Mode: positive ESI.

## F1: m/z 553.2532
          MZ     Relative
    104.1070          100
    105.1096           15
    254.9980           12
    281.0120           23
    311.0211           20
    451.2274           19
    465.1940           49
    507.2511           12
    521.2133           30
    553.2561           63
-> By mass alone: 104.1070 C5H14NO+. Commonly read as 104.1070 (choline), though other structures fit. No confident formula. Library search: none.

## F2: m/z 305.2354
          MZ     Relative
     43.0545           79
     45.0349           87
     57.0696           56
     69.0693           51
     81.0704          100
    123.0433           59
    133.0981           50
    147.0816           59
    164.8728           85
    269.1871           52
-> By mass alone: 81.0704 C6H9+, 69.0693 C5H9+, 57.0696 C4H9+, 43.0545 C3H7+. No confident formula. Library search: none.

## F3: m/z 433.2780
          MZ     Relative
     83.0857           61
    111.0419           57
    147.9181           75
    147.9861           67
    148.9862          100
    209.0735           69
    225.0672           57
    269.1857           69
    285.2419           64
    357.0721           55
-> By mass alone: 83.0857 C6H11+. No confident formula. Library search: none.

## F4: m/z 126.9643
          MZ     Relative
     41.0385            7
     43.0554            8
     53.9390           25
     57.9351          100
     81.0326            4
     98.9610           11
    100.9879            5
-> Reads as inorganic or metal-containing ion. Estimated probability 0.80.

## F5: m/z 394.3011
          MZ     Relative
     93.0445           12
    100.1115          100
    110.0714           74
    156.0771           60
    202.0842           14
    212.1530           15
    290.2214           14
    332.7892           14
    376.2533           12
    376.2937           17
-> By mass alone: 100.1115 C6H14N+, 93.0445 C5H5N2+. No confident formula. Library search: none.

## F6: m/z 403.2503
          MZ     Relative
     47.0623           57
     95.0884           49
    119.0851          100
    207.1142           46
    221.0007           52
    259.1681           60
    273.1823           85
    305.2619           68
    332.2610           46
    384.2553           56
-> By mass alone: 119.0851 C9H11+. No confident formula. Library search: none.

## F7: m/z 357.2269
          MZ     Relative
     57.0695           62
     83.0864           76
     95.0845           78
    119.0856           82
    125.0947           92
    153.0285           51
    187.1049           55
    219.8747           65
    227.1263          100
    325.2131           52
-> By mass alone: 119.0856 C9H11+, 83.0864 C6H11+, 57.0695 C4H9+. No confident formula. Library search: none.

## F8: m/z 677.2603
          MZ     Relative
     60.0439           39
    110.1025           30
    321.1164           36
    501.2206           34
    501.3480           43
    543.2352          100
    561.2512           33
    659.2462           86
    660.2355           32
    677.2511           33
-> Neutral losses: NH3 to 660.2355, H2O to 659.2462. By mass alone: 60.0439 C2H6NO+. No confident formula. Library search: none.

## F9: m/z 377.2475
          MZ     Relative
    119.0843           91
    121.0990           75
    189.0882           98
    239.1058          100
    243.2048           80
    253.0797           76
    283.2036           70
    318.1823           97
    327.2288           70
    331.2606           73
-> Ion formula probably C26H33O2+. Some main peaks are unassigned, so the spectrum may be mixed.

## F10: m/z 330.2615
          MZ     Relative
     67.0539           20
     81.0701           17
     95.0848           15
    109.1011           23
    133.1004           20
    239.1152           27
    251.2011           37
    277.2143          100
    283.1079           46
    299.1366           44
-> By mass alone: 109.1011 C8H13+, 95.0848 C7H11+, 81.0701 C6H9+, 67.0539 C5H7+. No confident formula. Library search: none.

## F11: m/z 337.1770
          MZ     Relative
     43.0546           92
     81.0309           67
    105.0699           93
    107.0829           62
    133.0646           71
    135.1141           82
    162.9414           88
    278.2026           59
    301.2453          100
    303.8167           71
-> By mass alone: 105.0699 C8H9+, 43.0546 C3H7+. No confident formula. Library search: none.

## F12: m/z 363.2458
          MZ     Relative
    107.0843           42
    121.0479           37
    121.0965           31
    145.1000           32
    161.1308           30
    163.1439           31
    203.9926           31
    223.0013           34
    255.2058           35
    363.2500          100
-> By mass alone: 121.0965 C4H13N2O2+. No confident formula. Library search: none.

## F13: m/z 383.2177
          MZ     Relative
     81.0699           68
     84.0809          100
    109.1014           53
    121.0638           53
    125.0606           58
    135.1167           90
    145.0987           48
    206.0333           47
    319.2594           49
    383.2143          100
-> By mass alone: 135.1167 C10H15+, 125.0606 C7H9O2+, 109.1014 C8H13+, 84.0809 C5H10N+, 81.0699 C6H9+. Commonly read as 84.0809 (lysine or pipecolate immonium), though other structures fit. No confident formula. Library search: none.

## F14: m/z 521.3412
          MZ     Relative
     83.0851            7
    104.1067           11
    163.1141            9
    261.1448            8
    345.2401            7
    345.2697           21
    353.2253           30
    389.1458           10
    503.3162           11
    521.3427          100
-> By mass alone: 104.1067 C5H14NO+, 83.0851 C6H11+. Commonly read as 104.1067 (choline), though other structures fit. No confident formula. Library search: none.

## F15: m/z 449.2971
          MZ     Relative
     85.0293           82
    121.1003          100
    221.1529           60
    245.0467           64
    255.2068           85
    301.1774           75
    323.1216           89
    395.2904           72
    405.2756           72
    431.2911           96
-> By mass alone: 85.0293 C4H5O2+. No confident formula. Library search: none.

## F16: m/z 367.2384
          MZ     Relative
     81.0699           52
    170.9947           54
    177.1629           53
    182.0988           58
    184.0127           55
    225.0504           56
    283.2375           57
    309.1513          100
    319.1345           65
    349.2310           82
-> By mass alone: 81.0699 C6H9+. No confident formula. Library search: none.

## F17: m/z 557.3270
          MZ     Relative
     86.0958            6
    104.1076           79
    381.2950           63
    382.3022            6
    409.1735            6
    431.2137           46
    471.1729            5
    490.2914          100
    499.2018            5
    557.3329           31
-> Neutral losses: C6H8O6 to 381.2950. By mass alone: 104.1076 C5H14NO+, 86.0958 C5H12N+. Commonly read as 104.1076 (choline), though other structures fit. No confident formula. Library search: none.

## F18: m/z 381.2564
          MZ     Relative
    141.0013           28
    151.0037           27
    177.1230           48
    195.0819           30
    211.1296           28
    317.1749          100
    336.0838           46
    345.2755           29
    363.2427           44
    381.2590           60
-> No confident formula. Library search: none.

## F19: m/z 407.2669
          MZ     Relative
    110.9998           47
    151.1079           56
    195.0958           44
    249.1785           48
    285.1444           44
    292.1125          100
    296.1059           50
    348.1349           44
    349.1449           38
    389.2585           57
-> No confident formula. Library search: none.

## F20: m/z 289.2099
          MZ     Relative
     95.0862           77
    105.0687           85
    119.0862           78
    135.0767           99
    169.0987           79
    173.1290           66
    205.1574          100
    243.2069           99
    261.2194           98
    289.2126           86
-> No confident formula. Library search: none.

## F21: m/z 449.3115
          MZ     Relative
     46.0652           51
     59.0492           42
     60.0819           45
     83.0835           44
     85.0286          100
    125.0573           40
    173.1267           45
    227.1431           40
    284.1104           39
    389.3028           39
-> By mass alone: 85.0286 C4H5O2+, 60.0819 C3H10N+, 59.0492 C3H7O+, 46.0652 C2H8N+. Commonly read as 85.0286 (the acylcarnitine marker), though other structures fit. No confident formula. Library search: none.

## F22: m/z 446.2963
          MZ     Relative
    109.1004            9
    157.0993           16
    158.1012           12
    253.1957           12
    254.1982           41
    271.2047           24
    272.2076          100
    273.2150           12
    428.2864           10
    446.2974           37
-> Neutral losses: H2O to 428.2864. No confident formula. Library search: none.

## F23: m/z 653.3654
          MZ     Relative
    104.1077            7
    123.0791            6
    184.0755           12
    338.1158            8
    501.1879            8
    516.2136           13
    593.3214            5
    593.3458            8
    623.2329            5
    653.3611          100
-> Neutral losses: C2H4O2 to 593.3458. By mass alone: 104.1077 C5H14NO+. Commonly read as 104.1077 (choline), though other structures fit. No confident formula. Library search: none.

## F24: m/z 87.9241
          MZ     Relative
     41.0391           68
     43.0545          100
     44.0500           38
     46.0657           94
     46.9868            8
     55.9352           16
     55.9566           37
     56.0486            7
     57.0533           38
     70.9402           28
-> No confident formula. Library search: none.

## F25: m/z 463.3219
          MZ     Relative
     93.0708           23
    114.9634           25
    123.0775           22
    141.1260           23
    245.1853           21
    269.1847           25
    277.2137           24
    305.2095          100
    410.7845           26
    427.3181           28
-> By mass alone: 93.0708 C7H9+. No confident formula. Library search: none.

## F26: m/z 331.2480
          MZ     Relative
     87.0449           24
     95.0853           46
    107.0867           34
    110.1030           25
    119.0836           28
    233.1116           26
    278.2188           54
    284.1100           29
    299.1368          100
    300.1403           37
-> By mass alone: 95.0853 C7H11+, 87.0449 C4H7O2+. No confident formula. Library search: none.

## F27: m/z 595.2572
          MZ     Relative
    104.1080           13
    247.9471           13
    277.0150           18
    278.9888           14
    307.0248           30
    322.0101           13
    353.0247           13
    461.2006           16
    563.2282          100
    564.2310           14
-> Neutral losses: CH4O to 563.2282. By mass alone: 104.1080 C5H14NO+. No confident formula. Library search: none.

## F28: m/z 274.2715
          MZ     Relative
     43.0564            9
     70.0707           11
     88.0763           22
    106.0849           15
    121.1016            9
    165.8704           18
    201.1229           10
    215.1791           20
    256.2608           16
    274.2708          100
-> Neutral losses: H2O to 256.2608. By mass alone: 106.0849 C4H12NO2+. No confident formula. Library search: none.

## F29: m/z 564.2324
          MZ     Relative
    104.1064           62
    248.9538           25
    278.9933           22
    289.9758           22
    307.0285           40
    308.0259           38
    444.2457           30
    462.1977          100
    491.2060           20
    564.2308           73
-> By mass alone: 104.1064 C5H14NO+. Commonly read as 104.1064 (choline), though other structures fit. No confident formula. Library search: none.

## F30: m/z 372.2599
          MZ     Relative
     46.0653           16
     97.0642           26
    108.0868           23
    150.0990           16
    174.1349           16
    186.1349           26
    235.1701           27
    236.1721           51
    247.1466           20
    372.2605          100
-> By mass alone: 46.0653 C2H8N+. No confident formula. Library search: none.

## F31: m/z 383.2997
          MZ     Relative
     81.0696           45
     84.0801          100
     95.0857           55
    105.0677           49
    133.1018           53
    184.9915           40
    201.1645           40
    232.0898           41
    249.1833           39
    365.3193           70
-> By mass alone: 133.1018 C10H13+, 95.0857 C7H11+, 84.0801 C5H10N+, 81.0696 C6H9+. Commonly read as 84.0801 (lysine or pipecolate immonium), though other structures fit. No confident formula. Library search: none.

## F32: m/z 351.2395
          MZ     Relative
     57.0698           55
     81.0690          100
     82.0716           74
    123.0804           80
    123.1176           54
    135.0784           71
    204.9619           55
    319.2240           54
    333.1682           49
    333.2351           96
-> By mass alone: 123.1176 C9H15+, 57.0698 C4H9+. No confident formula. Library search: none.

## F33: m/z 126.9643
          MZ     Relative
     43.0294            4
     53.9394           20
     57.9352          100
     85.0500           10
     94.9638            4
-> Reads as inorganic or metal-containing ion. Estimated probability 0.80.

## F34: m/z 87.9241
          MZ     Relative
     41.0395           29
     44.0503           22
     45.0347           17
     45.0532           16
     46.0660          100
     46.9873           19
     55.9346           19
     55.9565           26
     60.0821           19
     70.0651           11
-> No confident formula. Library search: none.

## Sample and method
Organism: Homo sapiens
MS platform: 6545 Q-TOF LC/MS
Data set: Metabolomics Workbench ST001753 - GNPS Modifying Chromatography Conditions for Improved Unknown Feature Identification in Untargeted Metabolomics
Keywords: GNPS
